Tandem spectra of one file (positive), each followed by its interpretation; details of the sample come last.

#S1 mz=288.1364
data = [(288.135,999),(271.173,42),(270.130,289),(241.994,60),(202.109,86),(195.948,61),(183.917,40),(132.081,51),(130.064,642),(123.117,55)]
Formula candidates: C12H22N3O3S+ (54% of fragment height); C20H18NO+ (50% of fragment height). Elutes at 703 s.

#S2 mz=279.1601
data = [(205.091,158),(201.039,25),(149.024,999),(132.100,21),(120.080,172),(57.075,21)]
Formula candidates: C16H23O4+ (54% of fragment height). If right, neutral C16H22O4, [M+H]+. Elutes at 720 s.

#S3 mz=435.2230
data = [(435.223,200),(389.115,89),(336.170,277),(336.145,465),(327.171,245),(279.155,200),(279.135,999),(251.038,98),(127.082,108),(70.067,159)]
Ion C21H31N4O6+, likely [M+H]+ of C21H30N4O6; structure open. Class: Polypeptides. A better scan would help confirm this. Elutes at 651 s.
Chance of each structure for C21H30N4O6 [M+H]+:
CC(C)C(N)C(=O)NCC(=O)N1CCCC1C(=O)NC(Cc1ccc(O)cc1)C(=O)O (in silico): 0.18
not listed: 0.82

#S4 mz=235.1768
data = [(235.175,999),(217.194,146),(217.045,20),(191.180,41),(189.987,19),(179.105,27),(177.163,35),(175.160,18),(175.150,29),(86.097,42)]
By mass alone: 86.097 C5H12N+. Commonly read as 86.097 (leucine or isoleucine immonium), though other structures fit. Elutes at 699 s.

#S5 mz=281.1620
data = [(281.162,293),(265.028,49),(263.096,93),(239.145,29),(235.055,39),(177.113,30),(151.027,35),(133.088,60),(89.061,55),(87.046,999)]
Best ion formula, uncertain: C12H25O7+. This ion alone may not settle the call. Elutes at 722 s.

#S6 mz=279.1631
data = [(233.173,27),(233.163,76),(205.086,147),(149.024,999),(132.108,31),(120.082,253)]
Formula candidates: C13H27O4S+ (43% of fragment height). Elutes at 695 s.

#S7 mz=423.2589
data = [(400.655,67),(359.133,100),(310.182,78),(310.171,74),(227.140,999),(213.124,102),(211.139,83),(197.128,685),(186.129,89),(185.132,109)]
Ion C21H35N4O5+, likely [M+H]+ of C21H34N4O5; structure open. Elutes at 659 s.

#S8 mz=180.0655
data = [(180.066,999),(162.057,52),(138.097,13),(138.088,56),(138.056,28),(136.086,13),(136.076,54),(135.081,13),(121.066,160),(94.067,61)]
Precursor loses C2H2O to 138.056, CO2 to 136.076. [M+H]+ of C9H9NO3, probably 4-Acetamidobenzoic acid, CC(=O)Nc1ccc(C(=O)O)cc1. Elutes at 644 s.
Chance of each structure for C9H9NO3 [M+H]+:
4-Acetamidobenzoic acid, CC(=O)Nc1ccc(C(=O)O)cc1: 0.70
not listed: 0.30

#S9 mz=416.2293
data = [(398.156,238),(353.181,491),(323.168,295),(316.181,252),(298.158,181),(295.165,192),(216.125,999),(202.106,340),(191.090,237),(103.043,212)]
Best ion formula, uncertain: C20H34NO8+. A better scan would help confirm this. Elutes at 725 s.

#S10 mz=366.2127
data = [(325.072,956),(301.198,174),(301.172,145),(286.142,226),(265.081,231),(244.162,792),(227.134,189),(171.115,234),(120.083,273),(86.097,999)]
The ion is C14H33NNaO8+. This ion alone may not settle the call. Elutes at 686 s.

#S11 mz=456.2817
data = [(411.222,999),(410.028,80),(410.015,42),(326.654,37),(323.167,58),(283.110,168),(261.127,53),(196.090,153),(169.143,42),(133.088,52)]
Best ion formula, uncertain: C20H42NO10+. This ion alone may not settle the call. Elutes at 708 s.

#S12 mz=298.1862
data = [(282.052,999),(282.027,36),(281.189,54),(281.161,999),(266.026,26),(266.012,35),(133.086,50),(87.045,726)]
Precursor loses NH3 to 281.161. Ion C12H28NO7+, likely [M+NH4]+ of C12H24O7; structure open. Elutes at 724 s.
Chance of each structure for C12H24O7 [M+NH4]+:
CC(=O)OCCOCCOCCOCCOCCO (in silico): 0.14
O=CCOCCOCCOCCOCCOCCO: 0.10
not listed: 0.76

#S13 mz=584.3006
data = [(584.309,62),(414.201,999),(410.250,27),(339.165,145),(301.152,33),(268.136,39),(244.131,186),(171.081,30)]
Best ion formula, uncertain: C25H42N7O9+. Elutes at 649 s.

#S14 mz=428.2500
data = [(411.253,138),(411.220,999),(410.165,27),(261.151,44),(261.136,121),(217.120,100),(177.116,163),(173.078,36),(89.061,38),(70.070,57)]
Best ion formula, uncertain: C18H38NO10+. This ion alone may not settle the call. Elutes at 705 s.

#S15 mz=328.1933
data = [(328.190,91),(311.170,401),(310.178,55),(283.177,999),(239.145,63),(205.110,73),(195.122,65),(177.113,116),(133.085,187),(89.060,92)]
Precursor loses NH3 to 311.170. [M+NH4]+ of C13H26O8; best candidate, uncertain: O=COCCOCCOCCOCCOCCOCCO. Elutes at 724 s.
Chance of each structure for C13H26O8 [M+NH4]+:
O=COCCOCCOCCOCCOCCOCCO: 0.66
not listed: 0.34

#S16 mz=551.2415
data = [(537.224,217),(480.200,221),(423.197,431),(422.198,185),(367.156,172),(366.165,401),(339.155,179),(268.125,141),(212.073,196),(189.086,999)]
Precursor loses C5H7NO3 to 422.198. Elutes at 717 s.

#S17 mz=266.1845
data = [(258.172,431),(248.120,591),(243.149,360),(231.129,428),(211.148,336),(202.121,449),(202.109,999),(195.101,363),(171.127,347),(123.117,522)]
No confident match or formula. Elutes at 731 s.

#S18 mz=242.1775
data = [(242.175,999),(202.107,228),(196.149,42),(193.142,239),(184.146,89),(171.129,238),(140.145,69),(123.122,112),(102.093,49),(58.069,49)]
By mass alone: 140.145 C9H18N+. Elutes at 677 s.

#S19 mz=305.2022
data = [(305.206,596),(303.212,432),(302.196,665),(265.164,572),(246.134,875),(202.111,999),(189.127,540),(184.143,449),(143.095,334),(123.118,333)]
By mass alone: 123.118 C9H15+. Elutes at 699 s.

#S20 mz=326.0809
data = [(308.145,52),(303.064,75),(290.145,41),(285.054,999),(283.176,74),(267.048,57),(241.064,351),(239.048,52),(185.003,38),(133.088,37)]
Formula candidates: C13H16N3O5S+ (59% of fragment height). Elutes at 657 s.

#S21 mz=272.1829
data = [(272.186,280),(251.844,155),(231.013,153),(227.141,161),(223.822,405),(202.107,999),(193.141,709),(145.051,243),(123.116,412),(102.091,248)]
Not annotated. Elutes at 735 s.

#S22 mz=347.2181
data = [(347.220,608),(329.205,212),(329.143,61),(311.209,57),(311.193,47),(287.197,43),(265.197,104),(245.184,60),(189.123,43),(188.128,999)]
Formula candidates: C16H31N2O6+ (45% of fragment height). If right, neutral C16H30N2O6, [M+H]+. Elutes at 658 s.

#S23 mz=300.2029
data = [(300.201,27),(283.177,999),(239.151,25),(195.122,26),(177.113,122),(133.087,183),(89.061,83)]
Precursor loses NH3 to 283.177. Best ion formula, uncertain: C12H30NO7+. This ion alone may not settle the call. Elutes at 655 s.

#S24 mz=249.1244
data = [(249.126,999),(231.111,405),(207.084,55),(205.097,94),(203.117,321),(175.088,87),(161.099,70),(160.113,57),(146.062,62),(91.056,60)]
Likely calcium adduct ion: CaC9H23NO4+. Elutes at 644 s.

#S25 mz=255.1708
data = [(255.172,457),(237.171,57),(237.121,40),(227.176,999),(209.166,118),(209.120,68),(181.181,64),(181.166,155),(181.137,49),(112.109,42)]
Precursor loses CO to 227.176, CH2O2 to 209.166. Ion C13H23N2O3+, likely [M+H]+ of C13H22N2O3; structure open. Elutes at 718 s.

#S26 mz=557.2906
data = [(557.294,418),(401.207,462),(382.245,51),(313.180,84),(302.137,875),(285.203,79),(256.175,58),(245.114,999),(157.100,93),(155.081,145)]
Ion C24H41N6O9+, likely [M+H]+ of C24H40N6O9; structure open. Class: Polypeptides. A better scan would help confirm this. Elutes at 648 s.
Chance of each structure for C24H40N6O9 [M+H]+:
CC(C)C(NC(=O)CN)C(=O)NC(C(=O)NCC(=O)N1CCCC1C(=O)NC(CCC(=O)O)C(=O)O)C(C)C (in silico): 0.12
CC(C)C(N)C(=O)NCC(=O)NC(C(=O)NCC(=O)N1CCCC1C(=O)NC(CCC(=O)O)C(=O)O)C(C)C (in silico): 0.03
not listed: 0.85

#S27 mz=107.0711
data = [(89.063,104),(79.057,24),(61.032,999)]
The ion is C4H11O3+. A better scan would help confirm this. Some main peaks are unassigned, so the spectrum may be mixed. Elutes at 694 s.

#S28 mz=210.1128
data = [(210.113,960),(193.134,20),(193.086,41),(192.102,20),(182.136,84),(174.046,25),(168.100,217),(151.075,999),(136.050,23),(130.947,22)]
Best ion formula, uncertain: C11H16NO3+. A better scan would help confirm this. Elutes at 705 s.

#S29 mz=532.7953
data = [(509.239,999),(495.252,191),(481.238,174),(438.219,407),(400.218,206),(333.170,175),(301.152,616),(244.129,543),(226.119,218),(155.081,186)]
Unassigned. Elutes at 691 s.

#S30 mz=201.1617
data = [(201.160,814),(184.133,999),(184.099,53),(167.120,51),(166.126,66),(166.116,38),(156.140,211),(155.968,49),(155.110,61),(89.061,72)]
Precursor loses CH3NO to 156.140. By mass alone: 156.140 C9H18NO+, 89.061 C4H9O2+. Formula candidates: C10H21N2O2+ (43% of fragment height). Elutes at 706 s.

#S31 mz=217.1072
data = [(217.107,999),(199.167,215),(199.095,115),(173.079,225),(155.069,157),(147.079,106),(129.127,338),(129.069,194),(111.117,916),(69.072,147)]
Best ion formula, uncertain: C10H17O5+. This spectrum alone may not be enough to confirm it. Elutes at 700 s.
Chance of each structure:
Lactone G (AA-DEG), O=C1CCCCC(=O)OCCOCCO1 as [M+H]+: 0.17
bis(2-hydroxyethyl) hexanedioate, O=C(CCCCC(=O)OCCO)OCCO as [M+H-H2O]+: 0.05
not listed: 0.78

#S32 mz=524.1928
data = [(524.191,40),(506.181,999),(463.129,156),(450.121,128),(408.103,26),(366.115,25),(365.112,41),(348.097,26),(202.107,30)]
Precursor loses H2O to 506.181. Formula candidates: C21H35NO12P+ (100% of fragment height). Elutes at 680 s.

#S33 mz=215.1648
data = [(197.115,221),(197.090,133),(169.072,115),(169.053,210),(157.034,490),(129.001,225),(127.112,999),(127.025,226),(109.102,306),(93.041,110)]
Best ion formula, uncertain: C12H23O3+. Elutes at 646 s.

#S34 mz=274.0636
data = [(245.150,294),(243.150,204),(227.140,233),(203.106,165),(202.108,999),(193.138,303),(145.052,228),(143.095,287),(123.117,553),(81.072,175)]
By mass alone: 81.072 C6H9+. Elutes at 737 s.

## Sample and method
MS platform: TripleTOF 5600
Run type: pooled QC
Method: TripleTOF 5600+ positive, Phenyl-Hexyl nanoLC
Title: Untargeted Metabolomics of cell-free extracts from Aspergillus sydowii grown under low- and high-salt conditions
Tags: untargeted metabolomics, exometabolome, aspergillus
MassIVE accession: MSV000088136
